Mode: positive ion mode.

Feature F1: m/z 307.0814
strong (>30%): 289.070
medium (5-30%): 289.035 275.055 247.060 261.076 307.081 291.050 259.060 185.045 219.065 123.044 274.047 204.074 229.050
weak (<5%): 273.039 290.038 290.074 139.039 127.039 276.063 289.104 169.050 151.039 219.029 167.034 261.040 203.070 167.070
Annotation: C15H15O7+; most likely C15H14O7 as [M+H]+. No structure assigned. Elutes at 32.2 min.

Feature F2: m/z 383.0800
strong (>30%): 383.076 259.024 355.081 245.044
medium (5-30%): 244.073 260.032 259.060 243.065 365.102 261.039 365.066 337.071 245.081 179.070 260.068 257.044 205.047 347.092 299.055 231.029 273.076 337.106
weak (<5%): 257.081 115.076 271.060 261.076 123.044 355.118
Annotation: By mass alone: 123.044 C7H7O2+, 115.076 C6H11O2+. No formula scored well. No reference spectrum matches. Elutes at 32.2 min.

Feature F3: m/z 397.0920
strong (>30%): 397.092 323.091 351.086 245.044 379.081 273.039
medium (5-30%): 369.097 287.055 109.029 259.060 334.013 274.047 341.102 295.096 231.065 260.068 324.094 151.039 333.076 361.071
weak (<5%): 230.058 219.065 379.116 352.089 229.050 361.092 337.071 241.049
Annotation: C21H17O8+; most likely C21H16O8 as [M+H]+. No structure assigned. Elutes at 32.3 min.

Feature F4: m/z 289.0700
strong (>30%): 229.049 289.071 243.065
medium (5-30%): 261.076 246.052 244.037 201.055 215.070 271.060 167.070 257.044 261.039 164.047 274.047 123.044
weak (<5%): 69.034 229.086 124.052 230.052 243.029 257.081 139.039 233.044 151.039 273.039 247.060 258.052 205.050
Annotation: C15H13O6+; most likely C15H12O6 as [M+H]+. No structure assigned. Elutes at 32.3 min.
Fragment ions: 69.034 = C4H5O+ | 123.044 = C7H7O2+ | 201.055 = C12H9O3+ loss of C3H4O3 | 215.070 = C13H11O3+ loss of C2H2O3 | 229.049 = C13H9O4+ loss of C2H4O2 | 243.065 = C14H11O4+ loss of CH2O2 | 244.037 = C13H8O5+• | 246.052 = C13H10O5+• | 261.039 = C13H9O6+ loss of C2H4 | 261.076 = C14H13O5+ loss of CO | 271.060 = C15H11O5+ loss of H2O | 289.071 = C15H13O6+ precursor

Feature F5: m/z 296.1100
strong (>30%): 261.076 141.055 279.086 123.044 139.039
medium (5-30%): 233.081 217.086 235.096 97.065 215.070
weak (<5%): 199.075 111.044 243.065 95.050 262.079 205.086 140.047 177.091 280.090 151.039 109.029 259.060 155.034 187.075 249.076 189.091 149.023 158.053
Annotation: By mass alone: 139.039 C7H7O3+, 123.044 C7H7O2+, 97.065 C6H9O+. No formula scored well. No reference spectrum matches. Elutes at 32.3 min.

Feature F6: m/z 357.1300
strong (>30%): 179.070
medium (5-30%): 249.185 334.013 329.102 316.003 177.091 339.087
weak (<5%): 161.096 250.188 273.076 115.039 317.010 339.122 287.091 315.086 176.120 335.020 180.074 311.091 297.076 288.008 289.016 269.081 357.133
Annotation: Possibly a dimer of the ion at 179.070. Formula candidates: C16H25N2O3S2+ (score 0.14, explains 44%). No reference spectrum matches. Elutes at 32.5 min.

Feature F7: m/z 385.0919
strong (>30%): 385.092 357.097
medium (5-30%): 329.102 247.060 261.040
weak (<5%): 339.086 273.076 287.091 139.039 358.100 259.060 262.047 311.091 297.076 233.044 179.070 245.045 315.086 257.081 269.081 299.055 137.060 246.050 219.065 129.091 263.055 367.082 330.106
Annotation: C20H17O8+; most likely C20H16O8 as [M+H]+. No structure assigned. Elutes at 32.6 min.
Fragment ions: 139.039 = C7H7O3+ | 247.060 = C13H11O5+ | 261.040 = C13H9O6+ | 273.076 = C15H13O5+ | 329.102 = C18H17O6+ loss of C2O2 | 339.086 = C19H15O6+ loss of CH2O2 | 357.097 = C19H17O7+ loss of CO | 385.092 = C20H17O8+ precursor

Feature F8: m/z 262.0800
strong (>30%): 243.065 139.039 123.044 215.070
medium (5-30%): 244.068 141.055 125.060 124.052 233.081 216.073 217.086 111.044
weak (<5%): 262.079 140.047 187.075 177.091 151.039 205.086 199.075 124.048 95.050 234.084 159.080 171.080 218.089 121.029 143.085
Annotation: By mass alone: 125.060 C7H9O2+, 123.044 C7H7O2+, 111.044 C6H7O2+. No formula scored well. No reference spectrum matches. Elutes at 32.6 min.

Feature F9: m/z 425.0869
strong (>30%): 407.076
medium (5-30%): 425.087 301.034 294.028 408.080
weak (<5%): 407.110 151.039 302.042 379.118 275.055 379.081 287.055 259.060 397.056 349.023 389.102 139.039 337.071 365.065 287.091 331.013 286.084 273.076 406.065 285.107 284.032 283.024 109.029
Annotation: C22H17O9+; most likely C22H16O9 as [M+H]+. No structure assigned. Elutes at 32.6 min.
Fragment ions: 301.034 = C15H9O7+ | 407.076 = C22H15O8+ loss of H2O | 425.087 = C22H17O9+ precursor

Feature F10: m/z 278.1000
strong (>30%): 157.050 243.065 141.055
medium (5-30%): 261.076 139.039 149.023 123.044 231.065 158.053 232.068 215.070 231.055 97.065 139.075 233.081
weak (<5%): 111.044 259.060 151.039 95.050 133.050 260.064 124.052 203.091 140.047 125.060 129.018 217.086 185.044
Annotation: By mass alone: 139.039 C7H7O3+, 123.044 C7H7O2+, 97.065 C6H9O+. No formula scored well. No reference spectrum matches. Elutes at 32.8 min.

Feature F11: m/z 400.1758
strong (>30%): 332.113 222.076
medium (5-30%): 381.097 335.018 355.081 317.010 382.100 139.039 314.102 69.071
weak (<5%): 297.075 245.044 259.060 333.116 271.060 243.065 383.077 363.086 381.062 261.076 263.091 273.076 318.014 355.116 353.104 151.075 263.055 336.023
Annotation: C22H26NO6+; most likely C22H25NO6 as [M+H]+. No structure assigned. Elutes at 32.8 min.

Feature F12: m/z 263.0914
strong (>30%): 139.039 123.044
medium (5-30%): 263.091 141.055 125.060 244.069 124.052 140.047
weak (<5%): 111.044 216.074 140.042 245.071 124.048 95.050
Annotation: [M+H]+ of C14H14O5; a weak lead is violaceol-II, Cc1cc(O)c(Oc2cc(C)cc(O)c2O)c(O)c1 or something close to it. Likely class: Benzene and substituted derivatives. Elutes at 32.8 min.
Fragment ions: 123.044 = C7H7O2+ | 125.060 = C7H9O2+ | 139.039 = C7H7O3+ | 141.055 = C7H9O3+ | 263.091 = C14H15O5+ precursor
Chance of each structure for C14H14O5 [M+H]+: violaceol i, Cc1cc(O)c(O)c(Oc2cc(C)cc(O)c2O)c1: 0.22 | violaceol-II, Cc1cc(O)c(Oc2cc(C)cc(O)c2O)c(O)c1: 0.17 | 3-(2,3-dihydroxy-6-methylphenoxy)-4-methylbenzene-1,2-diol, Cc1ccc(O)c(O)c1Oc1c(C)ccc(O)c1O: 0.05 | 3-(2,3-dihydroxy-4-methylphenoxy)-6-methylbenzene-1,2-diol, Cc1ccc(Oc2ccc(C)c(O)c2O)c(O)c1O: 0.03 | something else: 0.53

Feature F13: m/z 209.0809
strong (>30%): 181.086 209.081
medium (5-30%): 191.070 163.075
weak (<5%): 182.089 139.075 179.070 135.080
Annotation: C11H13O4+; most likely C11H12O4 as [M+H]+. No structure assigned. Elutes at 32.8 min.
Fragment ions: 163.075 = C10H11O2+ loss of CH2O2 | 181.086 = C10H13O3+ loss of CO | 191.070 = C11H11O3+ loss of H2O | 209.081 = C11H13O4+ precursor

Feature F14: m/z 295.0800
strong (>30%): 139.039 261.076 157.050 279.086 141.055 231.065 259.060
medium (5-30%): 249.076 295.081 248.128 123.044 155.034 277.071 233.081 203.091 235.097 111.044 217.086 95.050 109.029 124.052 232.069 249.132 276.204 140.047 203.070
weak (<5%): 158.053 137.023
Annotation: Best ion formula, uncertain: C14H15O7+. Elutes at 32.9 min.
Fragment ions: 95.050 = C6H7O+ | 109.029 = C6H5O2+ | 111.044 = C6H7O2+ | 123.044 = C7H7O2+ | 137.023 = C7H5O3+ | 139.039 = C7H7O3+ | 141.055 = C7H9O3+ | 155.034 = C7H7O4+ | 157.050 = C7H9O4+ | 203.070 = C12H11O3+ loss of C2H4O4 | 217.086 = C13H13O3+ loss of CH2O4 | 231.065 = C13H11O4+ loss of CH2O2 + H2O | 233.081 = C13H13O4+ loss of CH2O3 | 249.076 = C13H13O5+ loss of CH2O2 | 259.060 = C14H11O5+ loss of 2 H2O | 277.071 = C14H13O6+ loss of H2O | 295.081 = C14H15O7+ precursor

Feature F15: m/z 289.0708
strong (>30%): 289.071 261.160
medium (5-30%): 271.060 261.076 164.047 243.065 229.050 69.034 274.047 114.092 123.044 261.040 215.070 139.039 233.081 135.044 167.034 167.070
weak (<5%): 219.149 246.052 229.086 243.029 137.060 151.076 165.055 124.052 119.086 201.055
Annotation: C15H13O6+; most likely C15H12O6 as [M+H]+. No structure assigned. Elutes at 33.0 min.
Fragment ions: 69.034 = C4H5O+ | 123.044 = C7H7O2+ | 135.044 = C8H7O2+ | 137.060 = C8H9O2+ | 139.039 = C7H7O3+ | 164.047 = C9H8O3+• | 165.055 = C9H9O3+ | 167.034 = C8H7O4+ | 201.055 = C12H9O3+ loss of C3H4O3 | 215.070 = C13H11O3+ loss of C2H2O3 | 229.050 = C13H9O4+ loss of C2H4O2 | 233.081 = C13H13O4+ loss of C2O2 | 243.029 = C13H7O5+ loss of C2H6O | 243.065 = C14H11O4+ loss of CH2O2 | 261.040 = C13H9O6+ loss of C2H4 | 261.076 = C14H13O5+ loss of CO | 271.060 = C15H11O5+ loss of H2O | 274.047 = C14H10O6+• | 289.071 = C15H13O6+ precursor

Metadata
Sample origin: Aspergillus nidulans
MS platform: Q Exactive
Preparation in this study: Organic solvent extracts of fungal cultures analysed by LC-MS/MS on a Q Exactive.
Extract: organic solvent extract
Strain: FGSC A4
Genotype: rpdA knockdown
Study: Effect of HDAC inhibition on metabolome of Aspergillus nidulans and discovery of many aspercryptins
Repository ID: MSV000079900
